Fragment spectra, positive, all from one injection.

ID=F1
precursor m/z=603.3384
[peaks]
mz:125.0951 h:0.15 ann:C8H13O+
mz:133.0848 h:0.11 ann:C6H13O3+
mz:171.1011 h:0.14 ann:C9H15O3+
mz:189.1124 h:0.12 ann:C9H17O4+
mz:227.1273 h:0.56 ann:C12H19O4+
mz:397.2225 h:0.60 ann:C21H33O7+
mz:398.2285 h:0.14
mz:415.2322 h:1.00 ann:C21H35O8+ loss of C9H16O4
mz:416.2372 h:0.22
mz:567.3160 h:0.40 ann:C30H47O10+ loss of 2 H2O
mz:568.3187 h:0.13
mz:585.3237 h:0.48 ann:C30H49O11+ loss of H2O
mz:586.3304 h:0.20
mz:601.3674 h:0.26
END
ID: Tentative composition C30H51O12+. Retention time: 305 s.

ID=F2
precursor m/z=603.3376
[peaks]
mz:125.0942 h:0.16
mz:171.1000 h:0.19
mz:189.1113 h:0.17 ann:C9H17O4+
mz:227.1270 h:0.69 ann:C12H19O4+
mz:397.2239 h:0.40
mz:398.2262 h:0.12
mz:415.2318 h:1.00 ann:C21H35O8+ loss of C9H16O4
mz:416.2372 h:0.24
mz:549.3099 h:0.11
mz:567.3180 h:0.30 ann:C30H47O10+ loss of 2 H2O
mz:568.3163 h:0.12
mz:585.3304 h:0.45
mz:586.3293 h:0.12
mz:601.3635 h:0.10
END
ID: Tentative composition C30H51O12+. Retention time: 304 s.

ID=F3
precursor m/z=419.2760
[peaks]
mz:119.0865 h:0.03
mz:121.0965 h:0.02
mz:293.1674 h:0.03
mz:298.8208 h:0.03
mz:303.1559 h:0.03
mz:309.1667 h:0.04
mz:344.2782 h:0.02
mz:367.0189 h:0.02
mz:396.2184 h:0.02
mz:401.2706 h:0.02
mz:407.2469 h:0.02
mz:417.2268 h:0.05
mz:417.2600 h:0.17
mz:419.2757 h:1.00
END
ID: Tentative composition C23H40NaO5+. Retention time: 314 s.

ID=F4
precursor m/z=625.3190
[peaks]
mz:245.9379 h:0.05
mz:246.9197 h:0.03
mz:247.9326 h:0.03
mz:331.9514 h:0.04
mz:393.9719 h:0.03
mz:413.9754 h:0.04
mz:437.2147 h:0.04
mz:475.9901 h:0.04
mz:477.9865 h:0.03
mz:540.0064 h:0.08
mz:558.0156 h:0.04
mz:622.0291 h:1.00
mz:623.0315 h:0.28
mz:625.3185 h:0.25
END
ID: Tentative composition C30H50NaO12+. Another ion of the same compound would help confirm this. Much of the strong signal is not assigned to this ion. Retention time: 305 s.

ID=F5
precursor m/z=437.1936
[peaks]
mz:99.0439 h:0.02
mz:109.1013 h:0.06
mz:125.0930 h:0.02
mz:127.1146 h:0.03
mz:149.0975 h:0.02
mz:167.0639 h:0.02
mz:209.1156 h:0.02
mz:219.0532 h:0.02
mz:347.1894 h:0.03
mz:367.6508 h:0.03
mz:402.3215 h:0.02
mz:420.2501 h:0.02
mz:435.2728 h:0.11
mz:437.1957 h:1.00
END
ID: Small ions: 109.1013 C8H13+, 99.0439 C5H7O2+. Retention time: 300 s.

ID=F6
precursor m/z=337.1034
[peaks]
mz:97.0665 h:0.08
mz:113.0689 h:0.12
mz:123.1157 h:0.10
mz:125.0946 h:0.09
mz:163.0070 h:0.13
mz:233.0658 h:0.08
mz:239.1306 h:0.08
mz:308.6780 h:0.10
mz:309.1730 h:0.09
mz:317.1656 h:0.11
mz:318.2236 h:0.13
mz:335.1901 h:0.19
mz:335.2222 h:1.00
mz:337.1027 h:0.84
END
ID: Tentative composition C18H18NaO5+. A better scan would help confirm this. Retention time: 313 s.

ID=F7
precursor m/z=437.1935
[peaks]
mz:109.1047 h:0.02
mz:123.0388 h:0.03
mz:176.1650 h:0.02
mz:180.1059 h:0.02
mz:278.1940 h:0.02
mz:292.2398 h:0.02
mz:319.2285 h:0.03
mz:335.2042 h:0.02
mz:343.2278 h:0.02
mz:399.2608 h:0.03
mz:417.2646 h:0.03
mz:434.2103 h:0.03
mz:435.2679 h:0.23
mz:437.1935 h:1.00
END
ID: Tentative composition C24H30NaO6+. A better scan would help confirm this. Retention time: 302 s.

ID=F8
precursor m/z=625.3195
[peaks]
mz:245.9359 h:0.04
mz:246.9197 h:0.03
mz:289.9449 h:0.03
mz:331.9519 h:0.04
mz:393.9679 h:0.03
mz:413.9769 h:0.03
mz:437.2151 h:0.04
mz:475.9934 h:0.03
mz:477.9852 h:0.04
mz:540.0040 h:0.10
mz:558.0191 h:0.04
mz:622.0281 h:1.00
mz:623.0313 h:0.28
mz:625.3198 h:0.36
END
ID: Tentative composition C30H50NaO12+. Another ion of the same compound would help confirm this. Much of the strong signal is not assigned to this ion. Retention time: 305 s.

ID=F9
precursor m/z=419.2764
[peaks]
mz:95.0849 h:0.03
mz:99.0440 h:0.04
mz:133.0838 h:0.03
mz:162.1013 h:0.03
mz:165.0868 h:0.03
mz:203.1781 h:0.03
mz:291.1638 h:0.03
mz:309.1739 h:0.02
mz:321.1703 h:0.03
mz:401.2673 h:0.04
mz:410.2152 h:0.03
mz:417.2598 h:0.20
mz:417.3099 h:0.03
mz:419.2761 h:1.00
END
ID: Tentative composition C23H40NaO5+. Retention time: 313 s.

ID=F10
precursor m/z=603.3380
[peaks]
mz:125.0957 h:0.11 ann:C8H13O+
mz:171.1023 h:0.13 ann:C9H15O3+
mz:189.1109 h:0.24 ann:C9H17O4+
mz:227.1274 h:0.73 ann:C12H19O4+
mz:228.1315 h:0.09
mz:397.2207 h:0.51 ann:C21H33O7+
mz:398.2257 h:0.17
mz:415.2325 h:1.00 ann:C21H35O8+ loss of C9H16O4
mz:416.2369 h:0.23
mz:567.3142 h:0.33 ann:C30H47O10+ loss of 2 H2O
mz:568.3171 h:0.12
mz:585.3259 h:0.47 ann:C30H49O11+ loss of H2O
mz:586.3295 h:0.17
mz:601.3694 h:0.15
END
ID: Tentative composition C30H51O12+. Retention time: 304 s.

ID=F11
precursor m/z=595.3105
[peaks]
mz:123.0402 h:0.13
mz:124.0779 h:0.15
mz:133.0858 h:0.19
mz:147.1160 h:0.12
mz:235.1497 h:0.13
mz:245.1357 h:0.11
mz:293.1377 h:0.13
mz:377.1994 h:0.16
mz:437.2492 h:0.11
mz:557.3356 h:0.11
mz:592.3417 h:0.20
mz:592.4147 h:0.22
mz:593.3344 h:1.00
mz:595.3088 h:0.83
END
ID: Tentative composition C30H44N4NaO7+. Another ion of the same compound would help confirm this. Retention time: 311 s.

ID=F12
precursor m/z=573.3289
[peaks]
mz:115.0750 h:0.36 ann:C6H11O2+
mz:125.0958 h:0.33 ann:C8H13O+
mz:143.1082 h:0.35
mz:159.1109 h:0.31
mz:190.1184 h:0.29 ann:C7H16N3O3+
mz:227.1290 h:0.67 ann:C13H15N4+
mz:245.1324 h:0.43 ann:C19H17+
mz:385.2223 h:0.56
mz:393.2282 h:0.28
mz:401.2281 h:0.35 ann:C19H33N2O7+ loss of C11H12N2
mz:537.3068 h:0.58 ann:C30H41N4O5+ loss of 2 H2O
mz:555.3127 h:1.00
mz:571.3203 h:0.55
mz:571.3571 h:0.83
END
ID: Tentative composition C30H45N4O7+. A better scan would help confirm this. Estimated probability 0.74. Retention time: 311 s.

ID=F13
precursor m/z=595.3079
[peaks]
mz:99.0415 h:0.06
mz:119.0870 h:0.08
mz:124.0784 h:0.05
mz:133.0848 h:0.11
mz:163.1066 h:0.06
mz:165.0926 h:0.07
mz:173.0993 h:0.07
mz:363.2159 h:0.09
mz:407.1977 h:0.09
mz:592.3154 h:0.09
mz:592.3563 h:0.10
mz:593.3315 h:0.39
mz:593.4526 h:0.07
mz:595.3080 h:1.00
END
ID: Tentative composition C30H44N4NaO7+. Another ion of the same compound would help confirm this. Retention time: 312 s.

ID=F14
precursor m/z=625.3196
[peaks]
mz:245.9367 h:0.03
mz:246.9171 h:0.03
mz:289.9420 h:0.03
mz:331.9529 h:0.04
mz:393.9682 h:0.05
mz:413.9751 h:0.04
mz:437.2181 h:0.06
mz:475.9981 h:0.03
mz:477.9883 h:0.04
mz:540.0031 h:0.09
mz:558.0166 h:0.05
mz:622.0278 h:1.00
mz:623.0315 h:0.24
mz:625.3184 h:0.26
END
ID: Tentative composition C30H50NaO12+. Another ion of the same compound would help confirm this. Much of the strong signal is not assigned to this ion. Retention time: 304 s.

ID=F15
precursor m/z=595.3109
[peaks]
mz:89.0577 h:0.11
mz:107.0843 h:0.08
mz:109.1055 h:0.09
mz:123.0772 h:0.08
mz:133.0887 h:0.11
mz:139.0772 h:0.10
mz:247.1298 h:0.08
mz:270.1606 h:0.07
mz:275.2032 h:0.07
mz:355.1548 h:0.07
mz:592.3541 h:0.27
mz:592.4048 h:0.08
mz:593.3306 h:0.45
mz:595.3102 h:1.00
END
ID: Tentative composition C30H44N4NaO7+. Another ion of the same compound would help confirm this. Retention time: 313 s.
